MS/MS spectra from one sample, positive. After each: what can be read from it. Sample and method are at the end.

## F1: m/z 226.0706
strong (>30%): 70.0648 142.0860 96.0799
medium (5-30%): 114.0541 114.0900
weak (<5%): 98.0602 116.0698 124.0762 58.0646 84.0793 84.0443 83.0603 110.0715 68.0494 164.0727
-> Small ions: 114.0541 C5H8NO2+, 96.0799 C6H10N+, 70.0648 C4H8N+. Possible markers: 70.0648 (proline immonium). Ranked ion formulas (unconfirmed): C8H13NNaO5+, score 0.21. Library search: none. It comes off at 18 s.

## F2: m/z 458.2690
strong (>30%): 206.1171 [C12H16NO2+] 222.1123 [C12H16NO3+] 110.0702 [C5H8N3+] 136.0742 [C8H10NO+] 205.1315
medium (5-30%): 458.2682 [C25H36N3O5+ (precursor)] 70.0655 [C4H8N+] 107.0491 [C7H7O+] 129.1027 221.1281 [C12H17N2O2+] 123.0412 [C5H5N3O+•] 120.0814 165.0547 [C9H9O3+] 72.0800 [C4H10N+] 229.1181 [C10H17N2O4+] 309.0774 86.0959 [C5H12N+] 223.1165
-> Best ion formula, uncertain: C25H36N3O5+. It comes off at 175 s.

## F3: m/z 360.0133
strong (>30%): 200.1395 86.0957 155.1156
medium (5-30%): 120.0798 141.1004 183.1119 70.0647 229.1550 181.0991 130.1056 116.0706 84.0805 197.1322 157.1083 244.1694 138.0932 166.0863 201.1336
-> Small ions: 120.0798 C8H10N+, 86.0957 C5H12N+, 84.0805 C5H10N+, 70.0647 C4H8N+. Possible markers: 120.0798 (phenylalanine immonium), 86.0957 (leucine or isoleucine immonium), 70.0647 (proline immonium). Formula: undetermined. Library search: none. It comes off at 176 s.

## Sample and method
Source: Homo sapiens
Instrument: maXis
Preparation in this study: Fecal extracts analysed by C18 reversed-phase UHPLC coupled to a high-resolution Q-Exactive mass spectrometer.
Study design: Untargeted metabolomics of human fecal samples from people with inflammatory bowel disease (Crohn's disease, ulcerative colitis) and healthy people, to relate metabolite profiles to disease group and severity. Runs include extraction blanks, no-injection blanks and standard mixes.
Clinical group: Crohn's disease
Material: feces
Dataset: IBD Severity Part 2 Human Samples
